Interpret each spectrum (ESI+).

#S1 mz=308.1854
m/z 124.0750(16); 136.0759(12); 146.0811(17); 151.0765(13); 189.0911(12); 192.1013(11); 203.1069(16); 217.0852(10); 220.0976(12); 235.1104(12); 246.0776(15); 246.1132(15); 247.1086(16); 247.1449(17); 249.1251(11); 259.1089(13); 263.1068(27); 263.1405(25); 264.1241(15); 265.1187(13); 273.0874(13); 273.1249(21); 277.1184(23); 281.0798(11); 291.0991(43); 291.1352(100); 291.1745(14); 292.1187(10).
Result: Best ion formula, uncertain: C17H26NO4+. A better scan would help confirm this. Some main peaks are unassigned, so the spectrum may be mixed. Retention time: 129 s.

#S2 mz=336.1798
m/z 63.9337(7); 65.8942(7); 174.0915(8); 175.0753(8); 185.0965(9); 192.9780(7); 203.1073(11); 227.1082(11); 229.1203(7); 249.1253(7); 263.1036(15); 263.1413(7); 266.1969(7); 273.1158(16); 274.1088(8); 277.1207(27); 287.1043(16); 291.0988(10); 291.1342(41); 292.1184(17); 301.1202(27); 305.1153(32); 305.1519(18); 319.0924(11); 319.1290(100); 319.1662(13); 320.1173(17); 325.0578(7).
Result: Best ion formula, uncertain: C18H26NO5+. The call may need more than this one scan. Some main peaks are unassigned, so the spectrum may be mixed. Retention time: 138 s.

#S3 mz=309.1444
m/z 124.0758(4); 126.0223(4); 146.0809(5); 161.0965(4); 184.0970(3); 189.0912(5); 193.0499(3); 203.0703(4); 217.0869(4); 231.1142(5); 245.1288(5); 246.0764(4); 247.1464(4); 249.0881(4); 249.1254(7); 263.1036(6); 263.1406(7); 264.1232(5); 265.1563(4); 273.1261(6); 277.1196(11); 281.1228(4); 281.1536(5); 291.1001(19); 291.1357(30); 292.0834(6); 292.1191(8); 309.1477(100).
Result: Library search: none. No formula scored well. Neutral losses: CH3NO to 264.1232, C2H6O to 263.1036, CH2O2 + H2O to 245.1288. Fragments with one fitting formula: 146.0809 C6H12NO3+, 124.0758 C7H10NO+. Retention time: 140 s.

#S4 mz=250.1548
m/z 72.0438(1); 122.0600(3); 160.0392(13); 176.1065(1); 177.1015(1); 204.1007(2); 205.0970(86) <C11H13N2O2+>; 207.1127(1); 222.1118(1); 232.0960(4); 232.1150(3); 232.1335(1); 250.1544(100) <C13H20N3O2+ precursor>.
Result: Best ion formula, uncertain: C13H20N3O2+. Retention time: 151 s.

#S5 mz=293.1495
m/z 89.0596(1); 124.0755(2) <C7H10NO+>; 136.0755(2) <C8H10NO+>; 163.0868(2) <C9H11N2O+>; 164.0694(2); 187.1116(1) <C13H15O+>; 201.0905(2) <C13H13O2+>; 202.0855(1) <C12H12NO2+>; 204.1015(1) <C12H14NO2+>; 206.1172(2) <C12H16NO2+>; 231.1487(2) <C14H19N2O+>; 233.1161(2) <C14H17O3+>; 247.1079(3) <C13H15N2O3+>; 247.1435(2) <C14H19N2O2+>; 248.0902(2); 249.1241(2) <C13H17N2O3+>; 249.1616(2); 253.1061(2); 257.1289(2) <C15H17N2O2+>; 261.0884(2); 261.1235(6) <C14H17N2O3+>; 265.0842(2); 265.1227(1); 265.1552(3) <C14H21N2O3+>; 275.1058(5); 275.1396(12) <C15H19N2O3+>; 276.1230(2) <C15H18NO4+>; 293.1508(100) <C15H21N2O4+ precursor>.
Result: C15H21N2O4+; most likely C15H20N2O4 as [M+H]+. No structure assigned. Retention time: 156 s.
Chance of each structure for C15H20N2O4 [M+H]+: Epiderstatin, CC1CC(C)C(O)=NC1=CC(=O)CC1CC(=O)N=C(O)C1, p=44% | CC1(C)CC(=O)C(C(=N)CC2CC(=O)NC(=O)C2)=C(O)C1, p=9% | not listed, p=47%

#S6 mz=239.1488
m/z 89.0595(100) <C4H9O2+ (piece *CCOCCO)>; 107.0707(7) <C4H11O3+ (piece *OCCOCCO)>; 123.0450(3); 133.0860(33) <C6H13O3+ (piece *CCOCCOCCO)>; 147.0448(3); 147.0810(3); 151.0753(6) <C9H11O2+>; 151.0959(3); 155.0847(5); 161.0599(5); 161.0960(5); 165.0916(7); 174.8401(5); 174.8805(7); 175.0759(6); 179.0706(6); 179.1066(5); 183.0800(5); 193.0857(5); 193.1006(8); 194.1183(5); 197.0960(5); 197.1318(5); 211.0758(6); 211.1118(8); 221.0941(10); 221.1306(12); 224.0835(4).
Result: Likely pentaethylene glycol, OCCOCCOCCOCCOCCO (C10H22O6, [M+H]+). Retention time: 156 s.
Chance of each structure for C10H22O6 [M+H]+: pentaethylene glycol, OCCOCCOCCOCCOCCO, p=74% | not listed, p=26%

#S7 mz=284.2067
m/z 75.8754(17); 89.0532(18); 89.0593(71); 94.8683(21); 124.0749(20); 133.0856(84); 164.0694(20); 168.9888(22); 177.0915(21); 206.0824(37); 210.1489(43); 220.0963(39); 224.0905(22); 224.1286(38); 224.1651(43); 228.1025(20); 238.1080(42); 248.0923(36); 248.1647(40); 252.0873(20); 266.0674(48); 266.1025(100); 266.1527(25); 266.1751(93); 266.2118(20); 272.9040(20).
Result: Best ion formula, uncertain: C12H30NO6+. A better scan would help confirm this. Retention time: 161 s.

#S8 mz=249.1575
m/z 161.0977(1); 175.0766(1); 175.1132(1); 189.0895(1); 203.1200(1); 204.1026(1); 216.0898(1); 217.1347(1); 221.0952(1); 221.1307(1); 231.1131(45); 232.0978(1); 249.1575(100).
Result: Ion formula C12H22N2NaO2+; adduct and structure open. Another ion of the same compound would help confirm this. Retention time: 171 s.

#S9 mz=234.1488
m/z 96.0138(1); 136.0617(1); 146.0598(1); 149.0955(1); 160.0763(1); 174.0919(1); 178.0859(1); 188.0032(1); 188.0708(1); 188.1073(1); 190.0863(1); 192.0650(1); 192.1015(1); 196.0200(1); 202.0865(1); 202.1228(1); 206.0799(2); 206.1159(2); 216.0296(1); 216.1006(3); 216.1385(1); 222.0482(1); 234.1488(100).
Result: Ion formula C14H20NO2+; adduct and structure open. A better scan would help confirm this. Retention time: 178 s.

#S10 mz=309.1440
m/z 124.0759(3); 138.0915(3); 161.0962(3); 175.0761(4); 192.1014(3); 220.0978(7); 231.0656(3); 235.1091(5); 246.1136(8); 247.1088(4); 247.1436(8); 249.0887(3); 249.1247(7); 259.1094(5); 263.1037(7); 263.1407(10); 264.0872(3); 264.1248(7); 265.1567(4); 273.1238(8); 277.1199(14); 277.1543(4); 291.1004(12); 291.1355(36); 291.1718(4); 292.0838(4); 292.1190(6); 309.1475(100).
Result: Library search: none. No formula scored well. Neutral losses: 2 H2O to 273.1238. Fragments with one fitting formula: 138.0915 C8H12NO+, 124.0759 C7H10NO+. Retention time: 181 s.

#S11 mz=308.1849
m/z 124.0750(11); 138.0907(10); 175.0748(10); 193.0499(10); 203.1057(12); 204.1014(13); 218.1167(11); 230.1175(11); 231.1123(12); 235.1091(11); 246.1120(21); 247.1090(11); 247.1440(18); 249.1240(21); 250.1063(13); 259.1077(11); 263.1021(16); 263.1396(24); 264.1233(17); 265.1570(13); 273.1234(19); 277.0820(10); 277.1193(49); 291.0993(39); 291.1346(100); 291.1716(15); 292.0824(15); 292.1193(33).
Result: Reads as metal adduct ion. Retention time: 182 s.

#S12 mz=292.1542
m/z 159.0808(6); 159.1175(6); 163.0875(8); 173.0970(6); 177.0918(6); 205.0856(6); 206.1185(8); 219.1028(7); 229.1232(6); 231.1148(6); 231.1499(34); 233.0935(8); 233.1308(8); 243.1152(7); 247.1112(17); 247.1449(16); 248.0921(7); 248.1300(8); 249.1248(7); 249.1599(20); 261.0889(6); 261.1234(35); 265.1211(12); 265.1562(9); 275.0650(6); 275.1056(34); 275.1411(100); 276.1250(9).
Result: Probably not a sample metabolite as such: calcium adduct ion, CaC11H25N4ONa+. Retention time: 187 s.

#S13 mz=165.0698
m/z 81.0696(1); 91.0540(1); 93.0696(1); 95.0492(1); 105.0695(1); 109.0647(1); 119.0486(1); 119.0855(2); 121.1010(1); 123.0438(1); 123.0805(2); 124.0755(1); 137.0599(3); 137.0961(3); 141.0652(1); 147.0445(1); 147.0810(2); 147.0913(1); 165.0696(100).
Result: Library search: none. No formula scored well. Retention time: 191 s.

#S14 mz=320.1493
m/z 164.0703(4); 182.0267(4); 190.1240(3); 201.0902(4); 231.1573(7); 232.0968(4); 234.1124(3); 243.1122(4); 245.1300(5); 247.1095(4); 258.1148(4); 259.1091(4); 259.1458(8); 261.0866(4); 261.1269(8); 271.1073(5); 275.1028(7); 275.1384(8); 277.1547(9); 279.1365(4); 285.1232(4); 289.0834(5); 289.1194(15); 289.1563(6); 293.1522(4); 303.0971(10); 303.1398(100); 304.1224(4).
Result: Ion formula C17H22NO5+; adduct and structure open. A better scan would help confirm this. Some main peaks are unassigned, so the spectrum may be mixed. Retention time: 192 s.

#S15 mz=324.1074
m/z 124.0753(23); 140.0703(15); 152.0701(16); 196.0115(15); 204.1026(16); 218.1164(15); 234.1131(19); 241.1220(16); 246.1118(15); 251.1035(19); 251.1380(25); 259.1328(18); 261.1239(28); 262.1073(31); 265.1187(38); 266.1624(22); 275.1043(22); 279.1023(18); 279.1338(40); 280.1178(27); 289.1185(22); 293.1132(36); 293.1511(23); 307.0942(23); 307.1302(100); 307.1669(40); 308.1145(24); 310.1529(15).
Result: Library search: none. No formula scored well. Neutral losses: CO2 to 280.1178. Fragments with one fitting formula: 152.0701 C8H10NO2+, 140.0703 C7H10NO2+, 124.0753 C7H10NO+. Retention time: 194 s.

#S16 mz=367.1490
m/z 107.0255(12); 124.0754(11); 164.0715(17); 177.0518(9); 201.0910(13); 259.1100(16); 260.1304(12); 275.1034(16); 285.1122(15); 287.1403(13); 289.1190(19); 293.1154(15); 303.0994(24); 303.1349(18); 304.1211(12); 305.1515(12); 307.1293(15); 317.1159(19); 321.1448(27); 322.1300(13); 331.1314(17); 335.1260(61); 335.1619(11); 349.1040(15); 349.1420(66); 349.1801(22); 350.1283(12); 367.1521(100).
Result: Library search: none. No formula scored well. Fragments with one fitting formula: 124.0754 C7H10NO+. Retention time: 200 s.

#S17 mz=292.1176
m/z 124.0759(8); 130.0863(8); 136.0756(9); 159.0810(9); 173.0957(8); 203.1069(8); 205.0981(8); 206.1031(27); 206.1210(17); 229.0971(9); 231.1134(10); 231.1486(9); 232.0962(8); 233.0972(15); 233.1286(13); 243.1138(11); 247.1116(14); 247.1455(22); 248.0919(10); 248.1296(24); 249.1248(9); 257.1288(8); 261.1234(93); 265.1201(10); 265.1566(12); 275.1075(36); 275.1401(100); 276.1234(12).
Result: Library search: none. No formula scored well. Fragments with one fitting formula: 173.0957 C12H13O+, 136.0756 C8H10NO+, 130.0863 C6H12NO2+, 124.0759 C7H10NO+. Retention time: 208 s.

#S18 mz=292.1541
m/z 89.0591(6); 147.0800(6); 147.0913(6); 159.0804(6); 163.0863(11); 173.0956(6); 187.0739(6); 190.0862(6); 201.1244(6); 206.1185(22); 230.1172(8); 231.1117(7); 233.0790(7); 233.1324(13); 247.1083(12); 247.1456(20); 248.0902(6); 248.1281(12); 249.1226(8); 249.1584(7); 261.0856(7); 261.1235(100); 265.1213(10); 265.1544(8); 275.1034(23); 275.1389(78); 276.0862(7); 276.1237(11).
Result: Probably not a sample metabolite as such: calcium adduct ion, CaC11H25N4ONa+. Retention time: 210 s.

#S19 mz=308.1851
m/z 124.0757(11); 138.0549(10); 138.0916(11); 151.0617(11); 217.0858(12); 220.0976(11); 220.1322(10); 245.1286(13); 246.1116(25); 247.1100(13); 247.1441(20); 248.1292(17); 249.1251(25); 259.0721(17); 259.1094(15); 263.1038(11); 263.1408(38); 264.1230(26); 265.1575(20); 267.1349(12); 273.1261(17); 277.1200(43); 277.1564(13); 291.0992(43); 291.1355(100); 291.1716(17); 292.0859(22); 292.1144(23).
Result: Reads as metal adduct ion. Retention time: 215 s.

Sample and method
Source given for the study: environmental samples
Acquired on: Q Exactive
Preparation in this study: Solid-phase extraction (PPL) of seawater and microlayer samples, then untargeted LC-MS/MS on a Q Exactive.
Run details: setting: seaspray mesocosm; material: total organic matter; extract: solid-phase extraction (PPL)
Data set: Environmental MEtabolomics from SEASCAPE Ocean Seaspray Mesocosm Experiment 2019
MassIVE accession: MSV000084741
